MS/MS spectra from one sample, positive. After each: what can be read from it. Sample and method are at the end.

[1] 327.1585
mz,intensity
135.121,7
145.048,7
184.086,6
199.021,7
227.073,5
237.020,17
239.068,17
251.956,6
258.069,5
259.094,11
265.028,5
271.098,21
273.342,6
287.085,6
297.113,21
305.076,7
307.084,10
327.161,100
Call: Best ion formula, uncertain: C20H23O4+. Retention time: 126 s.

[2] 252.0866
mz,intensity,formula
118.062,5,
119.070,4,
120.080,60,C8H10N+
121.081,4,
128.051,3,
146.062,4,
164.068,3,
166.092,4,
188.070,13,C11H10NO2+
192.069,3,
206.081,100,C11H12NO3+
207.083,15,
215.013,3,
234.049,4,
234.079,5,
234.952,3,
236.062,2,
252.086,14,
Call: Likely formula C12H13NO5 ([M+H]+, ion C12H14NO5+). A better scan would help confirm this. Retention time: 127 s.
Ranked candidates for C12H13NO5 [M+H]+: 0.23 n-carboxyacetyl-d-phenylalanine, O=C(O)CC(=O)NC(Cc1ccccc1)C(=O)O; 0.07 2-[(2-methoxy-2-oxoacetyl)amino]-3-phenylpropanoic acid, COC(=O)C(=O)NC(Cc1ccccc1)C(=O)O (in silico); 0.70 other

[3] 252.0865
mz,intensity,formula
103.052,3,
118.064,4,C8H8N+
120.080,32,C8H10N+ phenylalanine immonium
121.087,2,
146.059,7,C9H8NO+
188.071,13,C11H10NO2+
192.063,3,
206.081,100,C11H12NO3+
207.084,12,
234.080,7,
234.954,2,
252.085,22,C12H14NO5+ precursor
Call: Likely n-carboxyacetyl-d-phenylalanine, O=C(O)CC(=O)NC(Cc1ccccc1)C(=O)O (C12H13NO5, [M+H]+). Retention time: 128 s.
Ranked candidates for C12H13NO5 [M+H]+: 0.74 n-carboxyacetyl-d-phenylalanine, O=C(O)CC(=O)NC(Cc1ccccc1)C(=O)O; 0.26 other

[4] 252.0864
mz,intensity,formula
120.081,25,C8H10N+
121.067,3,
122.098,3,
146.063,8,
149.096,2,
163.077,6,
188.044,3,
188.073,9,
191.072,3,
206.081,100,C11H12NO3+
206.124,2,
206.882,2,
207.087,7,
228.074,2,
234.071,4,
234.947,4,
239.928,2,
252.087,18,C12H14NO5+ precursor
Call: [M+H]+ of C12H13NO5; best candidate, uncertain: n-carboxyacetyl-d-phenylalanine, O=C(O)CC(=O)NC(Cc1ccccc1)C(=O)O. A better scan would help confirm this. Retention time: 129 s.
Ranked candidates for C12H13NO5 [M+H]+: 0.63 n-carboxyacetyl-d-phenylalanine, O=C(O)CC(=O)NC(Cc1ccccc1)C(=O)O; 0.37 other

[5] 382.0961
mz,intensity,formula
122.031,6,
136.072,4,
191.036,14,C7H11O4S+
201.166,6,
203.034,6,C11H7O4+
207.069,6,C8H15O4S+
219.066,100,C12H11O4+
220.066,18,
231.068,6,C10H15O4S+
241.093,4,
243.045,5,C14H11O2S+
243.067,6,C11H15O4S+
257.863,4,
261.076,91,
262.079,13,
313.137,7,
314.151,4,
382.097,18,C17H20NO7S+ precursor
Call: Best ion formula, uncertain: C17H20NO7S+. Retention time: 132 s.

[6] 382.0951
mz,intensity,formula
86.098,9,
149.019,7,
149.059,9,C9H9O2+
163.036,10,
201.161,9,
202.171,8,
219.066,100,C12H11O4+
219.172,7,
243.070,11,C11H15O4S+
261.074,53,C14H13O5+
263.089,8,C14H15O5+
303.035,8,
303.068,10,C16H15O4S+
308.745,7,
323.072,7,
345.073,7,
351.420,10,
382.091,10,C17H20NO7S+ precursor
Call: Best ion formula, uncertain: C17H20NO7S+. A better scan would help confirm this. Retention time: 133 s.

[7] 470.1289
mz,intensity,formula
85.026,2,
175.039,2,
207.053,14,
222.076,100,C11H12NO4+
223.081,9,
470.129,17,C20H24NO12+ precursor
Call: Best ion formula, uncertain: C20H24NO12+. Retention time: 134 s.

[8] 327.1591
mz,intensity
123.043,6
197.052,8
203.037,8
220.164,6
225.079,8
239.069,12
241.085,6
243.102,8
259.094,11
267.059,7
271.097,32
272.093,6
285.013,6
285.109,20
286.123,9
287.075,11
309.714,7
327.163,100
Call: Neutral losses: C4H8 to 271.097, C5H8 to 259.094. Tentative formulas, best first: C20H23O4+ 0.57. If right, neutral C20H22O4, [M+H]+. Under C20H23O4+: fragments: 285.109 C17H17O4+, 271.097 C16H15O4+, 259.094 C15H15O4+, 243.102 C15H15O3+, 241.085 C15H13O3+, 239.069 C15H11O3+, 123.043 C7H7O2+. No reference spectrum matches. Retention time: 137 s.

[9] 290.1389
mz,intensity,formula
145.052,6,
160.075,8,C10H10NO+
188.070,18,C11H10NO2+
189.075,5,
190.066,6,C14H8N+
201.978,6,
202.084,10,C12H12NO2+
203.051,11,
212.108,7,C14H14NO+
216.049,11,
216.068,10,
218.082,26,C12H12NO3+
219.044,6,
229.085,9,C14H13O3+
242.083,12,
272.129,41,C16H18NO3+
273.142,7,
290.138,100,C16H20NO4+ precursor
Call: Likely formula C16H19NO4 ([M+H]+, ion C16H20NO4+). Retention time: 137 s.
Ranked candidates for C16H19NO4 [M+H]+: 0.07 COc1cccc2c(=O)c3c(n(C)c12)OC(C)(C)C(O)C3; 0.06 Balfourodine, COc1cccc2c(=O)c3c(n(C)c12)OC(C(C)(C)O)C3; 0.04 COc1c2c(nc3c(OC)cccc13)OC(C(C)(C)O)C2; 0.83 other

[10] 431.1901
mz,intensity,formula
85.028,11,C4H5O2+
114.957,9,
145.046,9,
147.064,100,C6H11O4+
149.094,14,
180.097,17,
181.106,25,C7H17O5+
246.996,11,
250.108,8,
251.115,12,
255.090,8,
267.160,12,C15H23O4+
269.068,16,
345.082,9,C14H17O10+
368.173,9,
413.917,9,
429.138,10,
429.212,30,
Call: Best ion formula, uncertain: C20H31O10+. A better scan would help confirm this. Retention time: 138 s.

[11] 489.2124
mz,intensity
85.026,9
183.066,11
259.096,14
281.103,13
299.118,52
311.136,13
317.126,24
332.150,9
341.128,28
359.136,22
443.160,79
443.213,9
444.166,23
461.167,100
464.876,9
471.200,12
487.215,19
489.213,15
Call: Best ion formula, uncertain: C26H33O9+. A better scan would help confirm this. Some main peaks are unassigned, so the spectrum may be mixed. Retention time: 143 s.

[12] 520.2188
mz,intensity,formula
121.064,10,C8H9O+
147.044,14,C9H7O2+
152.106,11,C9H14NO+
175.039,18,C10H7O3+
177.043,5,
203.179,9,C15H23+
207.037,6,
207.065,100,C11H11O4+
208.067,17,
229.084,6,C14H13O3+
233.072,5,
244.071,5,
287.101,6,
351.102,8,
498.488,6,
507.499,7,
518.288,5,
520.220,78,C26H34NO10+ precursor
Call: Likely formula C26H33NO10 ([M+H]+, ion C26H34NO10+). Likely class: Cinnamic acids and derivatives. A better scan would help confirm this. Retention time: 144 s.
Ranked candidates for C26H33NO10 [M+H]+: 0.19 CNCCc1ccc(OC2OC(COC(=O)C=Cc3cc(OC)c(O)c(OC)c3)C(O)C(O)C2O)cc1 (in silico); 0.81 other

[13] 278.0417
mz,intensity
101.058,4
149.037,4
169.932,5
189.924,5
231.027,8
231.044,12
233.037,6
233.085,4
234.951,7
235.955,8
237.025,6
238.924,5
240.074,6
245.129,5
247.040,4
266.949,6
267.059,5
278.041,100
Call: Best ion formula, uncertain: C9H10ClN5NaO2+. A better scan would help confirm this. Retention time: 145 s.

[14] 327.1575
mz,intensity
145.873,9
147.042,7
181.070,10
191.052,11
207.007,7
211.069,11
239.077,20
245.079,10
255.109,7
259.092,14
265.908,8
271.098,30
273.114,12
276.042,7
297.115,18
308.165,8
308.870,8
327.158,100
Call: The ion is C20H23O4+. A better scan would help confirm this. Retention time: 148 s.

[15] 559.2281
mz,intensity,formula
147.043,7,C9H7O2+
148.076,11,C9H10NO+
160.075,27,C10H10NO+
161.078,3,
167.071,5,
173.061,4,C11H9O2+
175.039,23,C10H7O3+
179.069,3,C10H11O3+
191.117,9,C11H15N2O+
194.116,7,C11H16NO2+
205.081,2,
207.065,60,C11H11O4+
208.070,8,
351.098,3,C19H15N2O5+
353.168,3,C17H25N2O6+
366.131,5,C21H20NO5+
369.117,4,C17H21O9+
559.228,100,C28H35N2O10+ precursor
Call: Likely formula C28H34N2O10 ([M+H]+, ion C28H35N2O10+). Retention time: 149 s.
Ranked candidates for C28H34N2O10 [M+H]+: 0.16 CNCCc1c[nH]c2ccc(OC3OC(COC(=O)C=Cc4cc(OC)c(O)c(OC)c4)C(O)C(O)C3O)cc12 (in silico); 0.84 other

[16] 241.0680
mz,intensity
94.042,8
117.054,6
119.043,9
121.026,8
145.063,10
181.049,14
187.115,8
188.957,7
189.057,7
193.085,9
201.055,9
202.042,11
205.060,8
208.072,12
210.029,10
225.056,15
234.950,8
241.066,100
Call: The ion is C9H14NaO6+. A better scan would help confirm this. Retention time: 156 s.

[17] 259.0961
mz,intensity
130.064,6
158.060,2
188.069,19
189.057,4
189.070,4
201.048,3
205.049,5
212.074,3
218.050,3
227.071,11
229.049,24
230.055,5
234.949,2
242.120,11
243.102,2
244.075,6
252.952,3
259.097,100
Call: Likely formula C15H14O4 ([M+H]+, ion C15H15O4+). Retention time: 157 s.

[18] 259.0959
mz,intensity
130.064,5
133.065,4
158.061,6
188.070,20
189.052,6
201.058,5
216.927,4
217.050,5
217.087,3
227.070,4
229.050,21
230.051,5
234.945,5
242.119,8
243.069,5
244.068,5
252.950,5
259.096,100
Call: The ion is C15H15O4+. A better scan would help confirm this. Retention time: 158 s.

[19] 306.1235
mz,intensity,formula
130.065,24,C9H8N+
148.038,3,C8H6NO2+
171.093,2,
177.064,4,C9H9N2O2+
189.067,4,C10H9N2O2+
198.082,2,
201.001,2,
205.087,2,
222.093,4,
232.098,2,
232.929,1,
247.085,2,
248.092,4,
249.103,45,C16H13N2O+
250.110,7,
286.132,2,
291.099,2,
306.123,100,C18H16N3O2+ precursor
Call: Likely formula C18H15N3O2 ([M+H]+, ion C18H16N3O2+). Retention time: 158 s.

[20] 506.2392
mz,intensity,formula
95.050,21,C6H7O+
97.028,19,C5H5O2+
161.061,63,
191.068,19,C11H11O3+
209.133,17,C16H17+
213.091,17,C14H13O2+
237.094,16,C9H17O7+
281.078,16,
337.181,18,C22H25O3+
375.140,16,C20H23O7+
375.181,84,C21H27O6+
425.195,70,C25H29O6+
426.197,29,
427.215,34,
453.174,24,
471.205,100,
472.210,23,
489.211,28,C26H33O9+
Call: The ion is C26H36NO9+. Retention time: 161 s.

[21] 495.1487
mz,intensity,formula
147.041,2,
175.037,6,
207.065,31,C11H11O4+
208.068,5,
245.078,2,
349.091,5,
369.123,3,
370.216,3,
391.099,6,
392.112,3,
409.110,65,
410.113,18,
411.114,3,
427.092,2,
440.112,2,
474.226,2,
492.235,3,
495.147,100,C21H28NaO12+ precursor
Call: Likely COc1cc(C=CC(=O)OCC2OC(OC(C)(C)C(=O)O)C(O)C(O)C2O)cc(OC)c1O or a close isomer (C21H28O12, [M+Na]+). Likely class: Cinnamic acids and derivatives. Retention time: 170 s.
Ranked candidates for C21H28O12 [M+Na]+: 0.71 COc1cc(C=CC(=O)OCC2OC(OC(C)(C)C(=O)O)C(O)C(O)C2O)cc(OC)c1O; 0.29 other

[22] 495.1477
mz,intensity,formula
85.028,2,
127.036,2,
147.045,4,C9H7O2+
175.039,9,C10H7O3+
207.026,2,
207.065,25,C11H11O4+
209.071,2,
229.084,6,
247.098,4,C14H15O4+
323.051,2,
349.096,3,
359.097,2,
391.103,3,C19H19O9+
409.111,63,
410.114,13,
449.117,2,
492.226,2,
495.147,100,C21H28NaO12+ precursor
Call: Likely COc1cc(C=CC(=O)OCC2OC(OC(C)(C)C(=O)O)C(O)C(O)C2O)cc(OC)c1O or a close isomer (C21H28O12, [M+Na]+). Likely class: Cinnamic acids and derivatives. Retention time: 171 s.
Ranked candidates for C21H28O12 [M+Na]+: 0.71 COc1cc(C=CC(=O)OCC2OC(OC(C)(C)C(=O)O)C(O)C(O)C2O)cc(OC)c1O; 0.29 other

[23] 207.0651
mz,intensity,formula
84.958,3,
91.051,3,
117.030,3,
118.038,4,
119.047,14,
125.989,4,
147.045,12,
148.039,2,
156.976,2,
162.000,3,
163.039,2,C9H7O3+
175.012,3,
175.040,38,C10H7O3+
176.039,4,
179.068,4,C10H11O3+
195.054,2,
196.019,2,
207.066,100,C11H11O4+ precursor
Call: Likely formula C11H10O4 ([M+H]+, ion C11H11O4+). A better scan would help confirm this. Retention time: 172 s.

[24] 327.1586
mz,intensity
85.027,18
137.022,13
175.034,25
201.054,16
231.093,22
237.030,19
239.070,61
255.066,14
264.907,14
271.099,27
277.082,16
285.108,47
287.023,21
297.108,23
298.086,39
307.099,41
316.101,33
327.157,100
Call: Best ion formula, uncertain: C20H23O4+. Some main peaks are unassigned, so the spectrum may be mixed. Retention time: 173 s.

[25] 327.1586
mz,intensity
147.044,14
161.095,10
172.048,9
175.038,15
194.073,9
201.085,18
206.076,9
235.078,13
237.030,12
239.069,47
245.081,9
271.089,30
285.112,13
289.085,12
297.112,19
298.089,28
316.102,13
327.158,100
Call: The ion is C20H23O4+. Retention time: 175 s.

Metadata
Species: Citrus sinensis
Instrument: maXis 4G
Preparation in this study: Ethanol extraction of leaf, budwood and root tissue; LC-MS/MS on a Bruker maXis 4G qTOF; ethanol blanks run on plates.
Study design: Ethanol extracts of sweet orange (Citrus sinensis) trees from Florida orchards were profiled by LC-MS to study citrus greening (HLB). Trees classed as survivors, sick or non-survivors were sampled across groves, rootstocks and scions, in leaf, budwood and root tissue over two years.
Material: Roots
Health: Survivor
Genotype: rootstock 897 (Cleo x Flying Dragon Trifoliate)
Strain: Ruby Red scion
Disease rating: 2
Setting: orchard grove
Extract: ethanol
Study: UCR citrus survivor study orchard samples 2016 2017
